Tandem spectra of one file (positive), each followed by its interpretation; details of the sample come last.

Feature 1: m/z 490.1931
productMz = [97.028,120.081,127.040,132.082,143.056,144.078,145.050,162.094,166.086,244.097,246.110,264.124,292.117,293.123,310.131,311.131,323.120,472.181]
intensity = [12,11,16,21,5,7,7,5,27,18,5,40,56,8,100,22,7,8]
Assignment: Likely formula C21H31NO12 ([M+H]+, ion C21H32NO12+). Class: Carboxylic acids and derivatives. (p = 0.98). RT 0.6 min.
Possible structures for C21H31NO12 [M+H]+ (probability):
- O=C(O)C(Cc1ccccc1)NCC1(O)OCC(O)C(OC2OC(CO)C(O)C(O)C2O)C1O, p=0.24
- O=C(O)C(Cc1ccccc1)NCC1(O)OC(CO)C(OC2OC(CO)C(O)C(O)C2O)C1O (in silico), p=0.06
- not listed, p=0.70

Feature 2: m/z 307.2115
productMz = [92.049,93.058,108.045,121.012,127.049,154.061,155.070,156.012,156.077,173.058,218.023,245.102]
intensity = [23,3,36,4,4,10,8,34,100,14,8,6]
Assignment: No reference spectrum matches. Formula: undetermined. Low-mass fragments fit 156.077 C6H10N3O2+, 154.061 C6H8N3O2+, 108.045 C6H6NO+, 92.049 C6H6N+. RT 3.9 min.

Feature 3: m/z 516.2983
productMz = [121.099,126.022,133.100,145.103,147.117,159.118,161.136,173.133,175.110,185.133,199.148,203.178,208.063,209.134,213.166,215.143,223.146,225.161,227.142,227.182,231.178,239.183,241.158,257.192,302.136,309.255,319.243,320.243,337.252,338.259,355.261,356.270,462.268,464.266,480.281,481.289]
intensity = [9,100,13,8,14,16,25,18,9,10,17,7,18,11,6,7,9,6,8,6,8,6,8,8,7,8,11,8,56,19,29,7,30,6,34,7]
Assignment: Likely formula C26H45NO7S ([M+H]+, ion C26H46NO7S+). Class: Steroids and steroid derivatives. (p = 0.72). RT 4.1 min.
Possible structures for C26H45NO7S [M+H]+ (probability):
- taurohyocholic acid, CC(CCC(=O)NCCS(=O)(=O)O)C1CCC2C3C(O)C(O)C4CC(O)CCC4(C)C3CCC12C, p=0.30
- CC(CCC(=O)NCCS(=O)(=O)O)C1CCC2C3(O)CCC4CC(O)CCC4(C)C3CC(O)C12C, p=0.03
- not listed, p=0.67

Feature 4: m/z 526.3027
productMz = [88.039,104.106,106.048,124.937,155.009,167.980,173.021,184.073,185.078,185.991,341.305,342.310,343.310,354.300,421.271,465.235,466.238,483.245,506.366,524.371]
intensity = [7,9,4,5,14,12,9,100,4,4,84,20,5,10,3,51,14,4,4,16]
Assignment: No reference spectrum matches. Formula: undetermined. Low-mass fragments fit 104.106 C5H14NO+, 88.039 C3H6NO2+. RT 7.0 min.

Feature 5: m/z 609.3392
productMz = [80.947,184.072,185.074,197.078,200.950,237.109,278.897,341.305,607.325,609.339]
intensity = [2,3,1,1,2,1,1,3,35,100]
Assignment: Ion formula probably C34H50NaO8+. RT 7.5 min.

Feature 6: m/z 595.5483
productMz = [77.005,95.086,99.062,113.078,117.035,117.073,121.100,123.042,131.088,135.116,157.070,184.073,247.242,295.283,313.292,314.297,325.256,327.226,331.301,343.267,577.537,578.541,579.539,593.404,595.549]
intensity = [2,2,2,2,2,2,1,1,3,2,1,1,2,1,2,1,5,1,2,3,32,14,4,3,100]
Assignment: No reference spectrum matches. Formula: undetermined. Losses from the precursor: H2O to 577.537. Low-mass fragments fit 95.086 C7H11+. RT 8.5 min.

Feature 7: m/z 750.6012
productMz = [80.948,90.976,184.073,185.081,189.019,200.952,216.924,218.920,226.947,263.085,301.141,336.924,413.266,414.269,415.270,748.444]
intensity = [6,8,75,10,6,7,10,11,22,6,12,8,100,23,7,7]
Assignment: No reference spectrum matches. Ranked ion formulas (unconfirmed): C41H85NO8P+ 0.41. RT 9.3 min.

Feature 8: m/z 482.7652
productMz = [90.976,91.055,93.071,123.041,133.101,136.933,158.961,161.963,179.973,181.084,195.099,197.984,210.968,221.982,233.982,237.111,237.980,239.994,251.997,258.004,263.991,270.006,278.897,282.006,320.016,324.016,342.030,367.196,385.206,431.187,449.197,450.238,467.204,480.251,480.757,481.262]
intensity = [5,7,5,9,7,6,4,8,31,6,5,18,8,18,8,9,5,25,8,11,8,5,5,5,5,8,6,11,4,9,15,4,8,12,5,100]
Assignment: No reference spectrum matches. Formula: undetermined. Low-mass fragments fit 133.101 C10H13+, 91.055 C7H7+. RT 9.7 min.

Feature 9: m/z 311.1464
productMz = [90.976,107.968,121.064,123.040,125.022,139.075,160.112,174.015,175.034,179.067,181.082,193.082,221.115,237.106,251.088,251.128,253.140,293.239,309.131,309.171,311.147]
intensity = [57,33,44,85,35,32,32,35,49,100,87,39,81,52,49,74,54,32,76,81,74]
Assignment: Ion formula probably C14H24NaO6+. The call may need more than this one scan. RT 10.5 min.

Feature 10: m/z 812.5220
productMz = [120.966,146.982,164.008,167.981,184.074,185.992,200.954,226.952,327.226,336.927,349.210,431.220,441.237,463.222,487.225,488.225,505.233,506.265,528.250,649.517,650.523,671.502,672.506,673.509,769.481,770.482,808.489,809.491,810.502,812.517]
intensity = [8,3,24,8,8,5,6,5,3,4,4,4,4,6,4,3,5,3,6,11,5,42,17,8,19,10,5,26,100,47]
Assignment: Composition C45H76NNaO8P+; not identified further. RT 12.1 min.

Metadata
Sample origin: Mus musculus
MS platform: maXis
Preparation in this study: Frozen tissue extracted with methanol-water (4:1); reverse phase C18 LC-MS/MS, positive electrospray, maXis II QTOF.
This injection: extract: methanol-water (4:1); material: liver; method: C18 reverse phase, ESI positive, maXis II; latitude and longitude as deposited: 32.88 N, 117.23 W; sex: female; medium: protein restricted; treatment: gavage of labeled Tyr-CA
Data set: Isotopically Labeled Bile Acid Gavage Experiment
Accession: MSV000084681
